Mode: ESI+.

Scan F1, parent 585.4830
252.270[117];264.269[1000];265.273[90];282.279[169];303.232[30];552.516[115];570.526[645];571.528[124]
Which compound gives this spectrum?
Tentatively the lipid Cer 33:3;O5 (C33H61NO6, [M+NH4]+). Estimated probability 0.64. RT = 580 s.
Annotated peaks: 252.270 C17H34N+; 264.269 C18H34N+; 282.279 C18H36NO+

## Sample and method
Organism or sample type: Homo sapiens
Instrument: maXis
Study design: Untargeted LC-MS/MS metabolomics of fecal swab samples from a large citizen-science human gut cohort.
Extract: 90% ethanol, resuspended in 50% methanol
Material: feces
Clinical group: unhealthy (not otherwise specified)
Data set: AmericanGut3K dataset
